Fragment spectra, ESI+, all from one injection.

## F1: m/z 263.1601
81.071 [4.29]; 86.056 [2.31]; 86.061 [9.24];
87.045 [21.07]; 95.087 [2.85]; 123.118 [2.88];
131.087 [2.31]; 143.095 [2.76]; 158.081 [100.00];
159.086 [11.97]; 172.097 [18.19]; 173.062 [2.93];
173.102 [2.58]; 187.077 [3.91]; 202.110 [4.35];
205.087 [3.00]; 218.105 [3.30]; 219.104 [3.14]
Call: Ion formula probably C11H23N2O5+. This ion alone may not settle the call. Eluted at 3.2 min.
Assigned peaks: 172.097 = C8H14NO3+ (C3H9NO2 lost); 158.081 = C7H12NO3+; 87.045 = C4H7O2+

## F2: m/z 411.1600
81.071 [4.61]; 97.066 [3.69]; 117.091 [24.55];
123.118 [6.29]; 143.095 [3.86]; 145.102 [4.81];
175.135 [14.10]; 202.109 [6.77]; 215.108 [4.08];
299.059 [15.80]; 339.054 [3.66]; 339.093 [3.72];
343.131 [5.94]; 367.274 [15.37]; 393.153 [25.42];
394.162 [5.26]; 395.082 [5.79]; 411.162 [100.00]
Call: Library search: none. No formula scored well. Fragments with one fitting formula: 117.091 C6H13O2+. Eluted at 3.3 min.

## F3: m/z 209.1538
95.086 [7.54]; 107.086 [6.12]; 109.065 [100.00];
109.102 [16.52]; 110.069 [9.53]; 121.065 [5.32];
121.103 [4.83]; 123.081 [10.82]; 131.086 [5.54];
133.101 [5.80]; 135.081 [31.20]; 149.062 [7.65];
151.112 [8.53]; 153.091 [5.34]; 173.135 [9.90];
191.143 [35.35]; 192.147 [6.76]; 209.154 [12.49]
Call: Ion C13H21O2+, likely [M+H]+ of C13H20O2; structure open. Eluted at 3.3 min.
Assigned peaks: 209.154 = C13H21O2+ precursor; 191.143 = C13H19O+ (H2O lost); 153.091 = C9H13O2+ (C4H8 lost); 151.112 = C10H15O+ (C3H6O lost); 135.081 = C9H11O+ (C4H10O lost); 133.101 = C10H13+ (C3H8O2 lost); 131.086 = C10H11+ (C3H10O2 lost); 123.081 = C8H11O+ (C5H10O lost); 121.065 = C8H9O+ (C5H12O lost); 109.102 = C8H13+; 109.065 = C7H9O+; 107.086 = C8H11+; 95.086 = C7H11+

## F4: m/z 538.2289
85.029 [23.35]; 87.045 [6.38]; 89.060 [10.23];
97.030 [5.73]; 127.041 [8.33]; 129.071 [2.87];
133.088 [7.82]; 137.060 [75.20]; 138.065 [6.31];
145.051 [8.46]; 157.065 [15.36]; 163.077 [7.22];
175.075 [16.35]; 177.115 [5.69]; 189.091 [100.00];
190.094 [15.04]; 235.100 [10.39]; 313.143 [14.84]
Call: [M+NH4]+ of C26H32O11; a weak lead is Matairesinoside, COc1cc(CC2COC(=O)C2Cc2ccc(OC3OC(CO)C(O)C(O)C3O)c(OC)c2)ccc1O or something close to it. Eluted at 3.3 min.
Ranked candidates for C26H32O11 [M+NH4]+: Symplocosin, COc1cc(C2OCC3C(c4ccc(OC5OC(CO)C(O)C(O)C5O)c(OC)c4)OCC23)ccc1O, p=0.19; Matairesinoside, COc1cc(CC2COC(=O)C2Cc2ccc(OC3OC(CO)C(O)C(O)C3O)c(OC)c2)ccc1O, p=0.11; Styraxlignolide d, COc1cc(CC2C(=O)OCC2Cc2ccc(OC3OC(CO)C(O)C(O)C3O)c(OC)c2)ccc1O, p=0.05; none of these, p=0.65
Assigned peaks: 313.143 = C19H21O4+; 235.100 = C16H13NO+•; 189.091 = C12H13O2+; 175.075 = C11H11O2+; 157.065 = C11H9O+; 137.060 = C8H9O2+; 89.060 = C4H9O2+; 85.029 = C4H5O2+

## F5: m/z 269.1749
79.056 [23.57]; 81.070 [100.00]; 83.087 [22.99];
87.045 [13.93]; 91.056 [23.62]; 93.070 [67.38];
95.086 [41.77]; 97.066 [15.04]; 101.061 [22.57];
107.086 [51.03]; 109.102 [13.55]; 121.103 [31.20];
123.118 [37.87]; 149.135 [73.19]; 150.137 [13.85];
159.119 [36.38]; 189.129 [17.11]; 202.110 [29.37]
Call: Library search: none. No formula scored well. Mass differences fit C6H10O4 to 123.118. Fragments with one fitting formula: 107.086 C8H11+, 97.066 C6H9O+, 95.086 C7H11+, 93.070 C7H9+, 81.070 C6H9+. Eluted at 3.3 min.

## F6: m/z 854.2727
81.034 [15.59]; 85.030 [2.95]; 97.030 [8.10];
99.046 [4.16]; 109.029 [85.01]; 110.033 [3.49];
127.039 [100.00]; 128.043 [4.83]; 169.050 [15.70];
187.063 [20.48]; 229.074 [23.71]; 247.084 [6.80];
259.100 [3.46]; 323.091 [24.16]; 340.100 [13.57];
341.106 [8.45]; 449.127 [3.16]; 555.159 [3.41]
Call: Ion formula probably C38H48NO21+. Eluted at 3.3 min.
Assigned peaks: 323.091 = C19H15O5+; 229.074 = C13H11NO3+•; 187.063 = C11H9NO2+•; 169.050 = C8H9O4+; 127.039 = C6H7O3+; 109.029 = C6H5O2+; 81.034 = C5H5O+

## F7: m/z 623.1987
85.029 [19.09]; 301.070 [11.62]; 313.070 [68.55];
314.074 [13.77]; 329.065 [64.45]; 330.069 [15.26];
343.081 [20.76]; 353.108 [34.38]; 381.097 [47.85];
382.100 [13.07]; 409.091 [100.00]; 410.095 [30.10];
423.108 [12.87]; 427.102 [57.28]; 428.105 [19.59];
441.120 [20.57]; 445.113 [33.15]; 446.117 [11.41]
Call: Ion C29H35O15+, likely [M+H]+ of C29H34O15; structure open. Eluted at 3.3 min.
Assigned peaks: 445.113 = C22H21O10+; 441.120 = C23H21O9+; 427.102 = C22H19O9+; 381.097 = C21H17O7+; 353.108 = C13H21O11+; 343.081 = C18H15O7+; 329.065 = C17H13O7+; 313.070 = C17H13O6+; 85.029 = C4H5O2+

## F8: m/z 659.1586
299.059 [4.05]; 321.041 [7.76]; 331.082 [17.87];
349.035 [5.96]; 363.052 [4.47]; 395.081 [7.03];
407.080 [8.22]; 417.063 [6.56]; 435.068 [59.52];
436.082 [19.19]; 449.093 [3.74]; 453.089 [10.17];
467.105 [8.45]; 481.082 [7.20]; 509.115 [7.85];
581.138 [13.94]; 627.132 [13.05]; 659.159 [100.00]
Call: Ion C29H32NaO16+, likely [M+Na]+ of C29H32O16; structure open. Eluted at 3.4 min.
Assigned peaks: 659.159 = C29H32NaO16+ precursor; 627.132 = C28H28NaO15+ (CH4O lost); 509.115 = C19H25O16+; 467.105 = C17H23O15+; 453.089 = C16H21O15+; 436.082 = C14H21NaO14+•; 435.068 = C21H16NaO9+; 407.080 = C13H20NaO13+; 363.052 = C20H11O7+; 331.082 = C17H15O7+; 299.059 = C7H16NaO11+

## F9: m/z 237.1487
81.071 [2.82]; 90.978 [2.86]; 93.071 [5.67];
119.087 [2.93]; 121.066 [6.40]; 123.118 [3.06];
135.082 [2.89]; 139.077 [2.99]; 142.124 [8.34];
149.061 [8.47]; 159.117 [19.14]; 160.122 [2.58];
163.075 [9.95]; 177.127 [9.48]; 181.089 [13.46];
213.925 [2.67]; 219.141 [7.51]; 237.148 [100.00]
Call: Ion formula C14H21O3+; adduct and structure open. This scan alone may not settle the call. Eluted at 3.4 min.

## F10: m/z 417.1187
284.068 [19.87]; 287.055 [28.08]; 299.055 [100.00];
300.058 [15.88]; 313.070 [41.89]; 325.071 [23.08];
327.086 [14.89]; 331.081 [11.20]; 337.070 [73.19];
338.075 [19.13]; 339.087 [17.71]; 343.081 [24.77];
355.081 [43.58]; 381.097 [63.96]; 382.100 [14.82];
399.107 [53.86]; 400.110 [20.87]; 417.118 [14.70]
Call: [M+H]+ of C21H20O9; a weak lead is CC1OC(c2c(O)cc(O)c3c(=O)cc(-c4ccc(O)c(O)c4)oc23)CC(O)C1O or something close to it. Likely class: Flavonoids. Eluted at 3.4 min.
Ranked candidates for C21H20O9 [M+H]+: CC1OC(c2c(O)cc(O)c3c(=O)cc(-c4ccc(O)c(O)c4)oc23)CC(O)C1O, p=0.06; CC1OC(c2c(O)cc3oc(-c4ccc(O)c(O)c4)cc(=O)c3c2O)CC(O)C1O, p=0.04; none of these, p=0.90
Assigned peaks: 417.118 = C21H21O9+ precursor; 399.107 = C21H19O8+ (H2O lost); 381.097 = C21H17O7+ (2 H2O lost); 355.081 = C19H15O7+ (C2H6O2 lost); 343.081 = C18H15O7+ (C3H6O2 lost); 339.087 = C19H15O6+ (C2H6O3 lost); 337.070 = C19H13O6+ (C2H8O3 lost); 331.081 = C17H15O7+ (C4H6O2 lost); 327.086 = C18H15O6+ (C3H6O3 lost); 325.071 = C18H13O6+ (C3H8O3 lost); 313.070 = C17H13O6+; 299.055 = C16H11O6+; 287.055 = C15H11O6+; 284.068 = C16H12O5+•

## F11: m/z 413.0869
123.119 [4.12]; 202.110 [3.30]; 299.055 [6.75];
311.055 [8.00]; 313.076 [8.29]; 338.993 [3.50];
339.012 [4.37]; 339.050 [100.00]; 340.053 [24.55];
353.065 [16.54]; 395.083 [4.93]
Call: Ion formula probably C21H17O9+. May be an in-source fragment. Eluted at 3.4 min.
Assigned peaks: 353.065 = C19H13O7+ (C2H4O2 lost); 339.050 = C18H11O7+ (C3H6O2 lost); 311.055 = C17H11O6+; 299.055 = C16H11O6+

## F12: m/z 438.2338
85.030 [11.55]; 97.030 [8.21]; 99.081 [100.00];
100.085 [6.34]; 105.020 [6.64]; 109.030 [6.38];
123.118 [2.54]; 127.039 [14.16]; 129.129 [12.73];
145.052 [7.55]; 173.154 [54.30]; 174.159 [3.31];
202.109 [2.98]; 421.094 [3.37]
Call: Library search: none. No formula scored well. Fragments with one fitting formula: 127.039 C6H7O3+, 99.081 C6H11O+. Eluted at 3.4 min.

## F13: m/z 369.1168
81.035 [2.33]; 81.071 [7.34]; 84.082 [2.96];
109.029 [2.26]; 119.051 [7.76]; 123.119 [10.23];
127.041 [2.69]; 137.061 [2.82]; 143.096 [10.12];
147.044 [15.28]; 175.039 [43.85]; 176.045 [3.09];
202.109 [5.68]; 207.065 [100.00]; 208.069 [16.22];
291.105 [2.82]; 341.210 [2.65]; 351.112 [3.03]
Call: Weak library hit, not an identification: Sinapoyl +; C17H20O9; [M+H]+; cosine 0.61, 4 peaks. No formula scored well. Mass differences fit C6H10O5 to 207.065. Eluted at 3.4 min.

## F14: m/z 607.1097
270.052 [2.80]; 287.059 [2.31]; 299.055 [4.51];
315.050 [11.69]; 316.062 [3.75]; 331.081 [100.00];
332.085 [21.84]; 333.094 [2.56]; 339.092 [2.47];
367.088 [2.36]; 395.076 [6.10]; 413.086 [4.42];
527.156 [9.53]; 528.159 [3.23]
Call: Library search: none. Formula candidates: C27H27O14S+ (score 0.10, explains 89%). Eluted at 3.4 min.

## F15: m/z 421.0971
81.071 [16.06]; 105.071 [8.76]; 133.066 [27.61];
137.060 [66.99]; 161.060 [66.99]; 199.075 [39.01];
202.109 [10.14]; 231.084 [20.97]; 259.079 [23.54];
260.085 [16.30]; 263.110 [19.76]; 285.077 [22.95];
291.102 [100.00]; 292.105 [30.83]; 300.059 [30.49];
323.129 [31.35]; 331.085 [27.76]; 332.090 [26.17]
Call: Ion formula probably C20H21O8S+. Eluted at 3.4 min.
Assigned peaks: 332.090 = C17H16O7+•; 323.129 = C20H19O4+ (H2O4S lost); 291.102 = C19H15O3+; 285.077 = C16H13O5+; 259.079 = C15H15O2S+; 231.084 = C14H15OS+; 199.075 = C13H11O2+; 161.060 = C10H9O2+; 137.060 = C8H9O2+; 105.071 = C8H9+

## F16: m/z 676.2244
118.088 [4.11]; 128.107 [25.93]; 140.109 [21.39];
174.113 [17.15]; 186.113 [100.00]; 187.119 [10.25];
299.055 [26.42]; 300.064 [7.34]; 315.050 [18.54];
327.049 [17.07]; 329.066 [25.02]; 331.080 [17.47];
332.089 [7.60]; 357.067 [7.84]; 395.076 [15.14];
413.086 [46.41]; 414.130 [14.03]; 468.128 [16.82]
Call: Ion formula probably C32H38NO15+. Eluted at 3.5 min.
Assigned peaks: 468.128 = C24H22NO9+; 414.130 = C22H22O8+•; 413.086 = C21H17O9+; 395.076 = C21H15O8+; 357.067 = C11H17O13+; 329.066 = C17H13O7+; 327.049 = C17H11O7+; 315.050 = C16H11O7+; 299.055 = C16H11O6+; 186.113 = C9H16NO3+; 174.113 = C8H16NO3+; 128.107 = C7H14NO+

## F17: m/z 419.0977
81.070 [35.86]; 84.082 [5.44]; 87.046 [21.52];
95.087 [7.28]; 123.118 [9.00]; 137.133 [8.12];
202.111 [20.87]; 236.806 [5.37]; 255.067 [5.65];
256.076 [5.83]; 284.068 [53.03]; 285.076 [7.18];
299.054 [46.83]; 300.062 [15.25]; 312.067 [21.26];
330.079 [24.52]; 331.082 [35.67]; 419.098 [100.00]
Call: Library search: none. No formula scored well. Fragments with one fitting formula: 137.133 C10H17+, 81.070 C6H9+. Eluted at 3.5 min.

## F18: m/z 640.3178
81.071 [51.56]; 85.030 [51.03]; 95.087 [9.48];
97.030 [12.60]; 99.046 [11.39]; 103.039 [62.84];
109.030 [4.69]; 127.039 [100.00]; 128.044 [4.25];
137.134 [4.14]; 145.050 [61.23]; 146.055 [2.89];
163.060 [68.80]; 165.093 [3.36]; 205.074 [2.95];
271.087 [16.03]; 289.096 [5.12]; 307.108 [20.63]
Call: Ion formula probably C28H50NO15+. This ion alone may not settle the call. Eluted at 3.5 min.
Assigned peaks: 163.060 = C6H11O5+; 145.050 = C6H9O4+; 137.134 = C10H17+; 127.039 = C6H7O3+; 103.039 = C4H7O3+

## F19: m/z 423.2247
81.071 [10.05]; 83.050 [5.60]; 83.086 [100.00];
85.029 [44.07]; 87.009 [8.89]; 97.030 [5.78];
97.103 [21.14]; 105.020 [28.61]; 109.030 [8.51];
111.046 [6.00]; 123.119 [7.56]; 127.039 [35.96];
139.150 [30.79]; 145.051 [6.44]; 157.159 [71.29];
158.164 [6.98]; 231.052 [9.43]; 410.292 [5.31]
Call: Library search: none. No formula scored well. Fragments with one fitting formula: 145.051 C7H5N4+, 127.039 C6H7O3+, 85.029 C4H5O2+, 83.086 C6H11+. Eluted at 3.5 min.

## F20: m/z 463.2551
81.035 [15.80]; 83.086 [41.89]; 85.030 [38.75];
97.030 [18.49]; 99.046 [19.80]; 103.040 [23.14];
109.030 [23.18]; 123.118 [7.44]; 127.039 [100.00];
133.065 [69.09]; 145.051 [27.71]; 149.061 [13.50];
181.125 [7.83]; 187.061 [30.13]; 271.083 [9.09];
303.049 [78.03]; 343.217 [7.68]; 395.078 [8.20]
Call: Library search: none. No formula scored well. Fragments with one fitting formula: 145.051 C7H5N4+, 127.039 C6H7O3+, 83.086 C6H11+. Eluted at 3.6 min.

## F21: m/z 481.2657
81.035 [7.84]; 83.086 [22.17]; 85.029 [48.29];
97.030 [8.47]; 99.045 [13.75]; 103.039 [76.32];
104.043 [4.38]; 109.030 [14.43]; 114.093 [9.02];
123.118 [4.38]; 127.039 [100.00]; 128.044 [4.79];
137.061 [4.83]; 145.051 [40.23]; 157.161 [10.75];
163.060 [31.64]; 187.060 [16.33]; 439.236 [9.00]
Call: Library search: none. No formula scored well. Mass differences fit C12H20O10 to 157.161. Fragments with one fitting formula: 127.039 C6H7O3+, 103.039 C4H7O3+, 85.029 C4H5O2+, 83.086 C6H11+. Eluted at 3.6 min.

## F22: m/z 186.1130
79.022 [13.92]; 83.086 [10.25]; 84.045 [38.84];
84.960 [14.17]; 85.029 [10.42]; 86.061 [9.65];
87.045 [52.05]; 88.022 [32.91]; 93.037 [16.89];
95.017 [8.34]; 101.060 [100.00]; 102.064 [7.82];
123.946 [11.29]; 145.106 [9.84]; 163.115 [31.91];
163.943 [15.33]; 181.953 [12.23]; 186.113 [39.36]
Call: Ion formula probably C9H16NO3+. Eluted at 3.6 min.
Assigned peaks: 186.113 = C9H16NO3+ precursor; 101.060 = C5H9O2+ (C4H7NO lost); 87.045 = C4H7O2+ (C5H9NO lost); 85.029 = C4H5O2+; 84.045 = C4H6NO+; 83.086 = C6H11+

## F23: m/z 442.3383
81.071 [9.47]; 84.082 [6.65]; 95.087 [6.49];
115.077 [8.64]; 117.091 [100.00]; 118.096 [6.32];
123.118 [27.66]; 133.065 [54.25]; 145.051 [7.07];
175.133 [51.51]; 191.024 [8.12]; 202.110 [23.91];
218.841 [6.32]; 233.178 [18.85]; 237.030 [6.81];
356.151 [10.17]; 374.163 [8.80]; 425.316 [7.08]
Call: Likely PPG (7), CC(O)COC(C)COC(C)COC(C)COC(C)COC(C)COC(C)CO or a close isomer (C21H44O8, [M+NH4]+). Likely class: Organooxygen compounds. This scan alone may not settle the call. Eluted at 3.6 min.
Ranked candidates for C21H44O8 [M+NH4]+: PPG (7), CC(O)COC(C)COC(C)COC(C)COC(C)COC(C)COC(C)CO, p=0.36; OCCCOCCCOCCCOCCCOCCCOCCCOCCCO, p=0.08; CC(O)COCC(C)OCC(C)OCC(C)OCC(C)OCC(C)OCC(C)O, p=0.06; none of these, p=0.50
Assigned peaks: 233.178 = C15H23NO+•; 175.133 = C9H19O3+; 133.065 = C9H9O+; 117.091 = C6H13O2+; 95.087 = C7H11+; 81.071 = C6H9+

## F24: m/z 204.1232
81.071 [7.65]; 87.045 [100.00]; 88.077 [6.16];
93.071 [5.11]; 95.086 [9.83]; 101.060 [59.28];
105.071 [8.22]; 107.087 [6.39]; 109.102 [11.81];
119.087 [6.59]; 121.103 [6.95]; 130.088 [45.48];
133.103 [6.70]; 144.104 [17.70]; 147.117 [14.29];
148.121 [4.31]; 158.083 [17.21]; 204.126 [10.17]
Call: Ion formula C9H18NO4+; adduct and structure open. Likely class: Carboxylic acids and derivatives. This scan alone may not settle the call. Eluted at 3.6 min.
Assigned peaks: 204.126 = C9H18NO4+ precursor; 109.102 = C8H13+ (CH5NO4 lost); 101.060 = C5H9O2+; 95.086 = C7H11+; 93.071 = C7H9+; 87.045 = C4H7O2+

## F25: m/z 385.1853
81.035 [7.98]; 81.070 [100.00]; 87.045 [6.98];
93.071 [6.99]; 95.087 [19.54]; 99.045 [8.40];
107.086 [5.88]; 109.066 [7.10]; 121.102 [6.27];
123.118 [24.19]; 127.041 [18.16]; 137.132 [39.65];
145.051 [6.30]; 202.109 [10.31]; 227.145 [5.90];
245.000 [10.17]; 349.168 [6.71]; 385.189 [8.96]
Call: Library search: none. No formula scored well. Fragments with one fitting formula: 137.132 C10H17+, 121.102 C9H13+, 109.066 C7H9O+, 107.086 C8H11+, 81.070 C6H9+. Eluted at 3.6 min.

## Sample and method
Species: Zea mays
Acquired on: Q-Exactive
Method: Q-Exactive LC-MS/MS
Health: infected
Title: 3D-Maize I
Tags: Maize, Metabolomics, LC-MS/MS
